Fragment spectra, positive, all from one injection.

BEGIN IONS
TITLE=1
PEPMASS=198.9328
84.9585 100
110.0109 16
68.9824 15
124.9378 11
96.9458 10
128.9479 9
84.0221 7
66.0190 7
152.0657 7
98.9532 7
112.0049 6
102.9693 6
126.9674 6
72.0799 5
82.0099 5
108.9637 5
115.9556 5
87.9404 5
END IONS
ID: Reads as inorganic or metal-containing ion. A better scan would help confirm this. (p = 0.76). RT = 41 s

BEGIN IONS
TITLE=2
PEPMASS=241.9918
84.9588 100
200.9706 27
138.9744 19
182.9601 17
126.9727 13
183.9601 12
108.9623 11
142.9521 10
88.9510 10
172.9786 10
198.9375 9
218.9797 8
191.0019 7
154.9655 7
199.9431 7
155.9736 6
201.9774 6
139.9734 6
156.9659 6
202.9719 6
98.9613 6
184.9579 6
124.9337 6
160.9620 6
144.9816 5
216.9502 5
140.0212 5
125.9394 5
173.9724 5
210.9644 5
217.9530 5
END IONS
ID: Reads as inorganic or metal-containing ion. (p = 0.80). RT = 41 s

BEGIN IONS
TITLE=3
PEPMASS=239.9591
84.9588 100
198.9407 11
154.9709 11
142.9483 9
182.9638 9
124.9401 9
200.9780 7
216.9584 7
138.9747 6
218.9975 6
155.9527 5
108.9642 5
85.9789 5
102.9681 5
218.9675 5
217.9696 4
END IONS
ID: Reads as inorganic or metal-containing ion. (p = 0.80). RT = 42 s

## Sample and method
Organism: Eremophila cuneifolia
Mass spectrometer: micrOTOF-Q II
Study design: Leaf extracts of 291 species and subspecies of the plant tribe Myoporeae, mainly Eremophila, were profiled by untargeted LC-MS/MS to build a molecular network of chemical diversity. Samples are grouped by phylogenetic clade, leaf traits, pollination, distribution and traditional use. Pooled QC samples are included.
Sample metadata: phylogenetic clade: h11; setting: eremean; material: leaf extract
Data set: Plant tribe Myoporeae: 291 species and subspecies
